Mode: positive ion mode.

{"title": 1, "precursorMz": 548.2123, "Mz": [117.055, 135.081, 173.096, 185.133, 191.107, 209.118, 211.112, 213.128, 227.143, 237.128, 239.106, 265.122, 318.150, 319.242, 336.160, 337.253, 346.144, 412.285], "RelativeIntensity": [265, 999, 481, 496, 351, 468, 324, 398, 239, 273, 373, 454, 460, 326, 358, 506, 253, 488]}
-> Likely formula C27H33NO11 ([M+H]+, ion C27H34NO11+). Confidence 0.78. tR 8.3 min.
Fragment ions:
336.160 C21H22NO3+
319.242 C24H31+
318.150 C21H20NO2+
265.122 C18H17O2+
239.106 C16H15O2+
237.128 C17H17O+
227.143 C16H19O+
213.128 C15H17O+
211.112 C15H15O+
209.118 C12H17O3+
191.107 C12H15O2+
185.133 C14H17+
173.096 C12H13O+
135.081 C9H11O+
117.055 C5H9O3+

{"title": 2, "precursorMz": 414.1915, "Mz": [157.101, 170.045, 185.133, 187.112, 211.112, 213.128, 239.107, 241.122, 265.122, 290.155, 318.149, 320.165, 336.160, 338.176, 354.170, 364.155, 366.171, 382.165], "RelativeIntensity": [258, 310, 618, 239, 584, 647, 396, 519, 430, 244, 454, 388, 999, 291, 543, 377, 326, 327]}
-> Likely formula C23H27NO6 ([M+H]+, ion C23H28NO6+). Confidence 0.81. tR 8.2 min.
Fragment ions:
382.165 C22H24NO5+
366.171 C22H24NO4+
364.155 C22H22NO4+
354.170 C21H24NO4+
338.176 C21H24NO3+
336.160 C21H22NO3+
320.165 C21H22NO2+
318.149 C21H20NO2+
290.155 C20H20NO+
265.122 C18H17O2+
241.122 C16H17O2+
239.107 C16H15O2+
213.128 C15H17O+
211.112 C15H15O+
187.112 C13H15O+
185.133 C14H17+
170.045 C7H8NO4+
157.101 C12H13+

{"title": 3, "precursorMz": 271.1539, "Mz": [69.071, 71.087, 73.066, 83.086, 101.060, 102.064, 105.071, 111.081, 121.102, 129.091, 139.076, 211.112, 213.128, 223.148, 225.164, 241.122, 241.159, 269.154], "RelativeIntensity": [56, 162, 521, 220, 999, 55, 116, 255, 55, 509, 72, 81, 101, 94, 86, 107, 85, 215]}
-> Best ion formula, uncertain: C14H23O5+. Confidence 0.75. tR 8.3 min.
Fragment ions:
139.076 C8H11O2+
129.091 C7H13O2+
121.102 C9H13+
111.081 C7H11O+
105.071 C8H9+
101.060 C5H9O2+
83.086 C6H11+
73.066 C4H9O+
71.087 C5H11+
69.071 C5H9+

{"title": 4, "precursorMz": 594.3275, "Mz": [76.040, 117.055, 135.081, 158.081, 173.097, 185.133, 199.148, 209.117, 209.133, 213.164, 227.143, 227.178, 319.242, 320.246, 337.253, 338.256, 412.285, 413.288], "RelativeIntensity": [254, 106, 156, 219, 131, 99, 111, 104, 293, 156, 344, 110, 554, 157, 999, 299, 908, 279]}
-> By mass alone: 135.081 C9H11O+, 117.055 C5H9O3+. Formula: undetermined. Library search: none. tR 8.2 min.

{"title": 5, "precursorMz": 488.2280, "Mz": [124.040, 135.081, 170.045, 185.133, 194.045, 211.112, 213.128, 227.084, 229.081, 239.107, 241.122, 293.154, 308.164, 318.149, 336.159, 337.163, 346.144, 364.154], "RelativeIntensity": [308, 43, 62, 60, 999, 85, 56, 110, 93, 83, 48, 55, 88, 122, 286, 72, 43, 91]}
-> Best ion formula, uncertain: C26H34NO8+. Another ion of the same compound would help confirm this. Confidence 0.76. tR 8.3 min.
Fragment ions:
336.159 C21H22NO3+
293.154 C20H21O2+
241.122 C16H17O2+
239.107 C16H15O2+
213.128 C15H17O+
211.112 C15H15O+
194.045 C9H8NO4+
185.133 C14H17+
170.045 C7H8NO4+
135.081 C9H11O+
124.040 C6H6NO2+

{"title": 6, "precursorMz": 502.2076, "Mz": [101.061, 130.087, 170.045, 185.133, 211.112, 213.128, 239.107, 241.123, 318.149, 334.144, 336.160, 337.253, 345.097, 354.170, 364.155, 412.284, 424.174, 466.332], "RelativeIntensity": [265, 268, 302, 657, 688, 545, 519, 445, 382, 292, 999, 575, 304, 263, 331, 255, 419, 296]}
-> Likely formula C26H31NO9 ([M+H]+, ion C26H32NO9+). Confidence 0.86. tR 8.2 min.
Fragment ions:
424.174 C21H28O9+•
364.155 C22H22NO4+
354.170 C18H26O7+•
345.097 C18H17O7+
336.160 C21H22NO3+
334.144 C21H20NO3+
318.149 C21H20NO2+
241.123 C16H17O2+
239.107 C16H15O2+
213.128 C15H17O+
211.112 C15H15O+
185.133 C14H17+
170.045 C7H8NO4+
130.087 C6H12NO2+
101.061 C5H9O2+

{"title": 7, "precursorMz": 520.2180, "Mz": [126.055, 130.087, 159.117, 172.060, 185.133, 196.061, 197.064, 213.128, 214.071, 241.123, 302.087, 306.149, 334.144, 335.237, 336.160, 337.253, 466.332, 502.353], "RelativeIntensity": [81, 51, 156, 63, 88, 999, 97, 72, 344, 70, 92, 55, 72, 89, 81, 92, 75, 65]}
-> Best ion formula, uncertain: C26H34NO10+. Another ion of the same compound would help confirm this. Confidence 0.82. tR 8.3 min.
Fragment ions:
336.160 C21H22NO3+
335.237 C24H31O+
306.149 C20H20NO2+
302.087 C12H16NO8+
241.123 C16H17O2+
214.071 C9H12NO5+
213.128 C15H17O+
196.061 C9H10NO4+
185.133 C14H17+
172.060 C7H10NO4+
159.117 C12H15+
130.087 C6H12NO2+
126.055 C6H8NO2+

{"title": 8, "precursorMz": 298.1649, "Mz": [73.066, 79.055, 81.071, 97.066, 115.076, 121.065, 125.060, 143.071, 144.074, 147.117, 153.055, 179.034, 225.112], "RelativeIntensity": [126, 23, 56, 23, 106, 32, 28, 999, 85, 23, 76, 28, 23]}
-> Likely formula C15H20O5 ([M+NH4]+, ion C15H24NO5+). Confidence 0.86. tR 8.4 min.
Fragment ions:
153.055 C8H9O3+
143.071 C7H11O3+
115.076 C6H11O2+
81.071 C6H9+
73.066 C4H9O+

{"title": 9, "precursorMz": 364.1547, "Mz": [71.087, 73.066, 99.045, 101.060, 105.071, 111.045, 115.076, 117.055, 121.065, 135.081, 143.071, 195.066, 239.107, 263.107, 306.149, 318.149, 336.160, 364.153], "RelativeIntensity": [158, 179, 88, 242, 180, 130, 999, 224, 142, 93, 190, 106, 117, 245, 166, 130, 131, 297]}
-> Best ion formula, uncertain: C22H22NO4+. This scan alone may not settle the call. Confidence 0.59. tR 8.0 min.
Fragment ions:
364.153 precursor
336.160 C21H22NO3+
306.149 C20H20NO2+
263.107 C18H15O2+
239.107 C16H15O2+
195.066 C10H11O4+
143.071 C7H11O3+
135.081 C9H11O+
121.065 C8H9O+
117.055 C5H9O3+
115.076 C6H11O2+
111.045 C6H7O2+
105.071 C8H9+
101.060 C5H9O2+
99.045 C5H7O2+
73.066 C4H9O+
71.087 C5H11+

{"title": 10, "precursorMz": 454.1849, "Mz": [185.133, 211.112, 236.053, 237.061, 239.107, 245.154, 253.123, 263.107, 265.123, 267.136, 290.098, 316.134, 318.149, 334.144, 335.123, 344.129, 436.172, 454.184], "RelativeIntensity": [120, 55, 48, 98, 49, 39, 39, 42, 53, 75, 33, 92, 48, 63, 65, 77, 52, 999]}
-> Candidate ion formulas, none certain: C17H32N3O9S+ 0.21. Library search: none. tR 8.0 min.

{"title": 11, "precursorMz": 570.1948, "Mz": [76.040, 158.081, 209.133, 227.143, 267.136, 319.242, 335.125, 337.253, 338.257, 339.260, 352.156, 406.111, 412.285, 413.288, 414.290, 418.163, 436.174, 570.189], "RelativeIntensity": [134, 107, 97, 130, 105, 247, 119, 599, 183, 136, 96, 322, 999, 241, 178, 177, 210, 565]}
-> By mass alone: 76.040 C2H6NO2+. Formula: undetermined. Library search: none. tR 8.3 min.

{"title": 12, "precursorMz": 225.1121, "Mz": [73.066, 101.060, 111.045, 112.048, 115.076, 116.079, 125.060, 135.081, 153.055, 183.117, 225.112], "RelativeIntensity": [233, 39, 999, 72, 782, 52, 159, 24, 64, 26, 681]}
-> Likely formula C12H16O4 ([M+H]+, ion C12H17O4+). Confidence 0.89. tR 8.4 min.
Fragment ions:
225.112 precursor
153.055 C8H9O3+
125.060 C7H9O2+
115.076 C6H11O2+
111.045 C6H7O2+
73.066 C4H9O+

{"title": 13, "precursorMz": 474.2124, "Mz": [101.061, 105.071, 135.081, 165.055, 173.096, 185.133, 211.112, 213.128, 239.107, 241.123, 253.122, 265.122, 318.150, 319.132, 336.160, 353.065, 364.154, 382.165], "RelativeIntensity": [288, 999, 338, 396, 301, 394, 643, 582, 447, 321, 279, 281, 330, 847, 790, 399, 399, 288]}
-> Likely formula C25H31NO8 ([M+H]+, ion C25H32NO8+). This scan alone may not settle the call. Confidence 0.74. tR 8.3 min.
Fragment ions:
382.165 C22H24NO5+
364.154 C22H22NO4+
336.160 C21H22NO3+
253.122 C17H17O2+
241.123 C16H17O2+
239.107 C16H15O2+
213.128 C15H17O+
211.112 C15H15O+
185.133 C14H17+
173.096 C12H13O+
165.055 C9H9O3+
135.081 C9H11O+
105.071 C8H9+
101.061 C5H9O2+

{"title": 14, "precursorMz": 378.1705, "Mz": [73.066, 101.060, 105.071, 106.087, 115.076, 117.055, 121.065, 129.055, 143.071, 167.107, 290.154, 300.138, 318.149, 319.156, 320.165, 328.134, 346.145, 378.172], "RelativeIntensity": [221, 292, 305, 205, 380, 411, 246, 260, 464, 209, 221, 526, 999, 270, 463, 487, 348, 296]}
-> Best ion formula, uncertain: C23H24NO4+. Confidence 0.79. tR 8.0 min.
Fragment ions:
378.172 precursor
346.145 C22H20NO3+
328.134 C22H18NO2+
320.165 C21H22NO2+
318.149 C21H20NO2+
300.138 C21H18NO+
167.107 C10H15O2+
143.071 C7H11O3+
129.055 C6H9O3+
121.065 C8H9O+
117.055 C5H9O3+
115.076 C6H11O2+
106.087 C4H12NO2+
105.071 C8H9+
101.060 C5H9O2+
73.066 C4H9O+

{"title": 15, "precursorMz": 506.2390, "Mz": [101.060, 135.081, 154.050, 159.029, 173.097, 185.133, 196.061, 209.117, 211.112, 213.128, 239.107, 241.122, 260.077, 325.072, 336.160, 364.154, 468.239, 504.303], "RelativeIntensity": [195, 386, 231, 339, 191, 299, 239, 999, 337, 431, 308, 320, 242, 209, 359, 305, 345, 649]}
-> Best ion formula, uncertain: C26H36NO9+. This scan alone may not settle the call. Confidence 0.72. tR 8.0 min.
Fragment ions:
364.154 C19H24O7+•
260.077 C10H14NO7+
239.107 C16H15O2+
213.128 C15H17O+
211.112 C15H15O+
209.117 C12H17O3+
196.061 C9H10NO4+
185.133 C14H17+
173.097 C12H13O+
159.029 C6H7O5+
154.050 C7H8NO3+
135.081 C9H11O+
101.060 C5H9O2+

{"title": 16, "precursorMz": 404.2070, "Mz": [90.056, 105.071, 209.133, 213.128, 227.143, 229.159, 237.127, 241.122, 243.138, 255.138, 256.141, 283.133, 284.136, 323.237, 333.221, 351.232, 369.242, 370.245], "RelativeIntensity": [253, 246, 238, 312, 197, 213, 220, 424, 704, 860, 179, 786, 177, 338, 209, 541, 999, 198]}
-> Ion formula C22H30NO6+; adduct and structure open. Confidence 0.94. tR 8.3 min.
Fragment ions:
283.133 C18H19O3+
255.138 C17H19O2+
243.138 C16H19O2+
229.159 C16H21O+
227.143 C16H19O+
213.128 C15H17O+
209.133 C16H17+
105.071 C8H9+
90.056 C3H8NO2+

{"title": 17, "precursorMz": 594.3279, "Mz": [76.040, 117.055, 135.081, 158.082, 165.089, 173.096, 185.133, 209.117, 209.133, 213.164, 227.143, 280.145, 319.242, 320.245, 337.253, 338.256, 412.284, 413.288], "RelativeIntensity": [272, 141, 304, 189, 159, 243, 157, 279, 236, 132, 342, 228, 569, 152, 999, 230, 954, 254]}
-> By mass alone: 158.082 C7H12NO3+, 135.081 C9H11O+, 117.055 C5H9O3+, 76.040 C2H6NO2+. Formula: undetermined. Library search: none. tR 8.0 min.

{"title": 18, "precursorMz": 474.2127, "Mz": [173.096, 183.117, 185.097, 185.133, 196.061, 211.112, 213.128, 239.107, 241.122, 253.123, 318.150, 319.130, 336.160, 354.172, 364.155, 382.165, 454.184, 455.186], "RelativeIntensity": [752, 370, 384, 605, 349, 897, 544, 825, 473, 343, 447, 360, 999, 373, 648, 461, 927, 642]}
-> Likely formula C25H31NO8 ([M+H]+, ion C25H32NO8+). Confidence 0.84. tR 8.1 min.
Fragment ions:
382.165 C22H24NO5+
364.155 C22H22NO4+
354.172 C21H24NO4+
336.160 C21H22NO3+
253.123 C17H17O2+
241.122 C16H17O2+
239.107 C16H15O2+
213.128 C15H17O+
211.112 C15H15O+
196.061 C9H10NO4+
185.133 C14H17+
185.097 C13H13O+
183.117 C14H15+
173.096 C12H13O+

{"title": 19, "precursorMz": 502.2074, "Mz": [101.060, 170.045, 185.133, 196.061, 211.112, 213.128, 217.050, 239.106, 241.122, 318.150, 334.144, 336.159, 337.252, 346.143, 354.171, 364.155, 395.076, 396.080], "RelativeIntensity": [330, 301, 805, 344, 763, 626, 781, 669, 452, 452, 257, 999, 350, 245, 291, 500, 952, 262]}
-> Likely formula C26H31NO9 ([M+H]+, ion C26H32NO9+). Confidence 0.86. tR 8.4 min.
Fragment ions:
364.155 C22H22NO4+
354.171 C21H24NO4+
346.143 C19H22O6+•
336.159 C21H22NO3+
334.144 C21H20NO3+
318.150 C21H20NO2+
241.122 C16H17O2+
217.050 C12H9O4+
213.128 C15H17O+
211.112 C15H15O+
196.061 C9H10NO4+
185.133 C14H17+
170.045 C7H8NO4+
101.060 C5H9O2+

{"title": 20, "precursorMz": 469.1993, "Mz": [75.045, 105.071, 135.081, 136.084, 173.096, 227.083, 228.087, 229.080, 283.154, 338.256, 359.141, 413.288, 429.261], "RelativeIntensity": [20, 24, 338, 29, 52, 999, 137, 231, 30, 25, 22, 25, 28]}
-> By mass alone: 135.081 C9H11O+. Candidate ion formulas, none certain: C22H33N2O7S+ 0.35. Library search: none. tR 8.0 min.

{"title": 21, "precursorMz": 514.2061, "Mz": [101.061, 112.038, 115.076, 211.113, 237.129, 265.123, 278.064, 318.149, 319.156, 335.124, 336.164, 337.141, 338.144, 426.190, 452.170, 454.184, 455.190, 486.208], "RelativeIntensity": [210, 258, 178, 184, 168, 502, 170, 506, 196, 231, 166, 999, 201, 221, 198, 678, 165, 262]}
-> Best ion formula, uncertain: C25H33NNaO9+. Another ion of the same compound would help confirm this. Confidence 0.67. tR 8.1 min.
Fragment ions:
454.184 C23H29NNaO7+
452.170 C23H27NNaO7+
426.190 C22H29NNaO6+
337.141 C19H22NaO4+
319.156 C18H23O5+
318.149 C19H21NNaO2+
278.064 C11H13NNaO6+
265.123 C18H17O2+
237.129 C17H17O+
211.113 C15H15O+
115.076 C6H11O2+
112.038 C3H7NNaO2+
101.061 C5H9O2+

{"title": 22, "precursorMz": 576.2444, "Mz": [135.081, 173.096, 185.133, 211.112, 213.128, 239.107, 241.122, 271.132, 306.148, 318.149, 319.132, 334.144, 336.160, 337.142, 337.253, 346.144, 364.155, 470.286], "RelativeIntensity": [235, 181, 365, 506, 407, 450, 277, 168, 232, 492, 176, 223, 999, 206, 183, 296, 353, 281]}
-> Likely formula C29H37NO11 ([M+H]+, ion C29H38NO11+). Confidence 0.84. tR 8.0 min.
Fragment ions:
364.155 C22H22NO4+
346.144 C19H22O6+•
337.253 C24H33O+
336.160 C21H22NO3+
334.144 C21H20NO3+
318.149 C21H20NO2+
306.148 C17H22O5+•
241.122 C16H17O2+
239.107 C16H15O2+
213.128 C15H17O+
211.112 C15H15O+
185.133 C14H17+
173.096 C12H13O+
135.081 C9H11O+

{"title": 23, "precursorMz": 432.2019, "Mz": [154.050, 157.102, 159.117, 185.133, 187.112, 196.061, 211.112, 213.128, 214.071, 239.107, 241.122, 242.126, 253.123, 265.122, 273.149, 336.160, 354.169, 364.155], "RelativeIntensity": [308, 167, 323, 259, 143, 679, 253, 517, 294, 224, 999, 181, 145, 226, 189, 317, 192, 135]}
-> Reads as calcium adduct ion (CaC17H34N3O7+). Confidence 0.57. tR 8.0 min.

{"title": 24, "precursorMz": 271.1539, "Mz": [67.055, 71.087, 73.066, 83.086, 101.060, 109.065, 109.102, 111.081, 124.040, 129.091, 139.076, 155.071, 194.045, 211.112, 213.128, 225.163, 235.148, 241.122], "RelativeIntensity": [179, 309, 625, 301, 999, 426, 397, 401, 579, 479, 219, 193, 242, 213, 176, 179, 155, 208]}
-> Best ion formula, uncertain: C14H23O5+. Confidence 0.75. tR 7.9 min.
Fragment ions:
155.071 C8H11O3+
139.076 C8H11O2+
129.091 C7H13O2+
111.081 C7H11O+
109.102 C8H13+
109.065 C7H9O+
101.060 C5H9O2+
83.086 C6H11+
73.066 C4H9O+
71.087 C5H11+
67.055 C5H7+

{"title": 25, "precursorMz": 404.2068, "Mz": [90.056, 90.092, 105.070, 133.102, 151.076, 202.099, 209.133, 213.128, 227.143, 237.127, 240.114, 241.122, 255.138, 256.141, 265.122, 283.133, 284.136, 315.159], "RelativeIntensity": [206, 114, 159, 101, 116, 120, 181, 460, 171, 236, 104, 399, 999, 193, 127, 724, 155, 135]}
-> Likely formula C22H29NO6 ([M+H]+, ion C22H30NO6+). Confidence 0.87. tR 8.1 min.
Fragment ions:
315.159 C19H23O4+
283.133 C18H19O3+
255.138 C17H19O2+
241.122 C16H17O2+
237.127 C17H17O+
227.143 C16H19O+
213.128 C15H17O+
209.133 C16H17+
202.099 C13H14O2+•
151.076 C9H11O2+
133.102 C10H13+
105.070 C8H9+
90.092 C4H12NO+
90.056 C3H8NO2+

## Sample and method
Organism: Fusarium fujikuroi
Instrument: Q Exactive
Medium: low-nitrogen ICI medium (6 mM NH4NO3)
Treatment: conditioned medium of R. solanacearum ΔrmyA mutant (no ralsolamycin)
Material: culture extract
Title: Fusarium
MassIVE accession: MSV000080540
